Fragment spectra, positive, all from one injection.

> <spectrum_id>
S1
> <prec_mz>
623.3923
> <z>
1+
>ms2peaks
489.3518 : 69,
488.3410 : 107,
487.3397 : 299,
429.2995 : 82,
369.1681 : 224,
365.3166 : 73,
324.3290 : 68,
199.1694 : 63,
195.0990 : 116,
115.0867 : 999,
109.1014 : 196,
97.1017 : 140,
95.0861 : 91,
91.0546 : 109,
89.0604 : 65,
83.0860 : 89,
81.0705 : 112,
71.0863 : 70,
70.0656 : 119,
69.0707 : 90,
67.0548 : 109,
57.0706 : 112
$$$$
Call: Fragments with one fitting formula: 115.0867 C5H11N2O+, 109.1014 C8H13+, 97.1017 C7H13+, 95.0861 C7H11+, 91.0546 C7H7+, 83.0860 C6H11+, 81.0705 C6H9+, 70.0656 C4H8N+, 67.0548 C5H7+. Formula: undetermined. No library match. Observed at 1401 s.

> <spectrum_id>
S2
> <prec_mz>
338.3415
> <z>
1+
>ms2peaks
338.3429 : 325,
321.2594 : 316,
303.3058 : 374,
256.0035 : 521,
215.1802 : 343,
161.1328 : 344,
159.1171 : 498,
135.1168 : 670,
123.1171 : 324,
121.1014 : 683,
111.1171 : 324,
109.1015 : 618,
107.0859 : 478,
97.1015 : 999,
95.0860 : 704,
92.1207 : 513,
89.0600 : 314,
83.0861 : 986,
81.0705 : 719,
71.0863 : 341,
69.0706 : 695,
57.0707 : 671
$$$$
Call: A weak lead: FA 22:1 amide, C22H43NO, [M+H]+. (p = 0.51). Observed at 1402 s.
Fragment ions: 57.0707 C4H9+; 69.0706 C5H9+; 71.0863 C5H11+; 81.0705 C6H9+; 83.0861 C6H11+; 95.0860 C7H11+; 97.1015 C7H13+; 107.0859 C8H11+; 109.1015 C8H13+; 111.1171 C8H15+; 121.1014 C9H13+; 123.1171 C9H15+; 135.1168 C10H15+; 161.1328 C12H17+; 303.3058 C22H39+ loss of H2O + NH3; 338.3429 C22H44NO+ (precursor)

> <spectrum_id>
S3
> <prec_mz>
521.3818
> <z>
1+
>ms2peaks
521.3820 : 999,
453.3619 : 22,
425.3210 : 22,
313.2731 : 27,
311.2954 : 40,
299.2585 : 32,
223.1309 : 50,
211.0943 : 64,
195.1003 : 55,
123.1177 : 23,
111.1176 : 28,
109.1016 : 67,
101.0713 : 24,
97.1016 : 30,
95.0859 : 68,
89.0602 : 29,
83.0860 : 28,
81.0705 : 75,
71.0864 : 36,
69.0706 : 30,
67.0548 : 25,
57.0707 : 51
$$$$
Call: Ion formula probably C29H54NaO6+. Observed at 1400 s.
Fragment ions: 57.0707 C4H9+; 67.0548 C5H7+; 69.0706 C5H9+; 71.0864 C5H11+; 81.0705 C6H9+; 83.0860 C6H11+; 95.0859 C7H11+; 97.1016 C7H13+; 109.1016 C8H13+; 111.1176 C8H15+; 123.1177 C9H15+; 195.1003 C9H16NaO3+; 211.0943 C9H16NaO4+; 223.1309 C11H20NaO3+; 299.2585 C18H35O3+; 311.2954 C20H39O2+; 521.3820 C29H54NaO6+ (precursor)

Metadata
Organism: Streptomyces nojiriensis
MS platform: Q Exactive HF
Study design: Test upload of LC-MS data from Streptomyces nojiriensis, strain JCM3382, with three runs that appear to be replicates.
Strain: JCM3382
Project: Test upload 20210730 test Data set
Repository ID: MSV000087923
